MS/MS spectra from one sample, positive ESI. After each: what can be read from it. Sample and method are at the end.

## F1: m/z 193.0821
60.0448 100 C2H6NO+
80.8719 3
106.0502 33 C3H8NO3+
114.0718 3
170.9140 5
188.9251 39
What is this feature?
Ion formula probably C6H13N2O5+. (p = 0.82). Retention time: 0.7 min.
Candidates for C6H12N2O5 [M+H]+, with the chance of each: H-ser-ser-oh, NC(CO)C(=O)NC(CO)C(=O)O 0.38; not listed 0.62

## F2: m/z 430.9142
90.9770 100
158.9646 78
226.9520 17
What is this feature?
Reads as salt cluster ion (C6H6O12Na7+). (p = 0.84). Retention time: 0.7 min.

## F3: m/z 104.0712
58.0657 100 C3H8N+
60.0449 8 C2H6NO+
60.0813 94 C3H10N+
61.0402 4
84.9600 4
86.0969 4
104.0712 15 precursor
What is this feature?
C4H10NO2+; most likely C4H9NO2 as [M+H]+. No structure assigned. (p = 0.73). Retention time: 0.7 min.

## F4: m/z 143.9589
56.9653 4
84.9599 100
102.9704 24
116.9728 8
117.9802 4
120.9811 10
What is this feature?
Reads as inorganic or metal-containing ion. (p = 0.80). Retention time: 0.5 min.

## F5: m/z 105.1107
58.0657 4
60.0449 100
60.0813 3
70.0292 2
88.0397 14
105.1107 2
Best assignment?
Unassigned. Retention time: 0.7 min.

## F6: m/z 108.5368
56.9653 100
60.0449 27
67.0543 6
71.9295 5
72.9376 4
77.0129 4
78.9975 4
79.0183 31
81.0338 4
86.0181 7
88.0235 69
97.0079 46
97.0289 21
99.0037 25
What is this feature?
Not annotated. Retention time: 0.6 min.

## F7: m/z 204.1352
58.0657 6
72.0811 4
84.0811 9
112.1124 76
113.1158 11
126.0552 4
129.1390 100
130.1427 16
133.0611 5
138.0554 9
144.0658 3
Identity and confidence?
Ranked ion formulas (unconfirmed): C8H18N3O3+ (76% of fragment height). Retention time: 0.7 min.

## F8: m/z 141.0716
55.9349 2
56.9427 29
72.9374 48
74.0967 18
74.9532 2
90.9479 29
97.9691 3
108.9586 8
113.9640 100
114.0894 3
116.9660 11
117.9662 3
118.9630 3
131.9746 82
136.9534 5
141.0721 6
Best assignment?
Reads as inorganic or metal-containing ion. (p = 0.80). Retention time: 0.4 min.

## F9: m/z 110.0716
50.9504 4
53.0393 15 C4H5+
55.0547 4 C4H7+
81.0336 35
83.0607 46 C4H7N2+
92.0168 6
93.0451 29 C5H5N2+
110.0717 100 precursor
Identity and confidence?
C5H8N3+; most likely C5H7N3 as [M+H]+. No structure assigned. (p = 0.79). Retention time: 0.7 min.
Candidates for C5H7N3 [M+H]+, with the chance of each: 3,4-diaminopyridine, N=c1cc[nH]cc1N 0.16; 2,3-Diaminopyridine, Nc1cccnc1N 0.04; not listed 0.80

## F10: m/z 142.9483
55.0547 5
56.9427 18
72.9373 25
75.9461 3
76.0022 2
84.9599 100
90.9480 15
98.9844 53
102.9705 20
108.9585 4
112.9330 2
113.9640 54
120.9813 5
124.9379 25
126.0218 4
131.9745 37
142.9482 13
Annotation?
Reads as inorganic or metal-containing ion. (p = 0.80). Retention time: 0.7 min.

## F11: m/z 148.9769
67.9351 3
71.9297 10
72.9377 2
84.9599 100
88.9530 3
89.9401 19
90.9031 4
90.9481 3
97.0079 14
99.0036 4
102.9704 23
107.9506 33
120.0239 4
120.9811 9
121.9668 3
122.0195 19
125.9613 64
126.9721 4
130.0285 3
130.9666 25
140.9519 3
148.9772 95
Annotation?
Reads as inorganic or metal-containing ion. (p = 0.80). Retention time: 0.5 min.

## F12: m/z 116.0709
69.0705 7
70.0657 100 C4H8N+
88.0763 19 C4H10NO+
98.9847 29
116.0710 24 precursor
Identity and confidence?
C5H10NO2+; most likely C5H9NO2 as [M+H]+. No structure assigned. Likely class: Carboxylic acids and derivatives. (p = 0.84). Retention time: 0.7 min.
Candidates for C5H9NO2 [M+H]+, with the chance of each: Proline, O=C(O)C1CCCN1 0.25; not listed 0.75

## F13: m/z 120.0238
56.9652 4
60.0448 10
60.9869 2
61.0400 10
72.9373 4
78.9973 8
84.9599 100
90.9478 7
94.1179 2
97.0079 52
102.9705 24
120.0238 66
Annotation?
Reads as inorganic or metal-containing ion. (p = 0.80). Retention time: 0.5 min.

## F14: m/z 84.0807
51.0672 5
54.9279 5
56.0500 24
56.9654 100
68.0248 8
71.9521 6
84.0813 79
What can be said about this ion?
Composition C5H10N+; not identified further. Possibly formed in the source. Retention time: 0.7 min.

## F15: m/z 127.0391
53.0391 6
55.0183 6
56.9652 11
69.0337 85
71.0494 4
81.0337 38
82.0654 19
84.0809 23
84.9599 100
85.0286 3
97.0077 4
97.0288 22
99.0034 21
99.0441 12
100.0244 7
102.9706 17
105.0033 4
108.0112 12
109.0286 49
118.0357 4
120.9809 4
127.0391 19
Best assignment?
Neutral losses: H2O to 109.0286, CO to 99.0441, CH2O to 97.0288, CH2O2 to 81.0337. Retention time: 0.7 min.

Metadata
Method: positive mode, data-dependent MS2, Q Exactive
Run type: pooled QC
Title: Metabolomics Workbench ST000288 - GNPS - Metabolomic profiling of AML Cell Lines
Keywords: Metabolomics Workbench, ST000288, In vitro study
MassIVE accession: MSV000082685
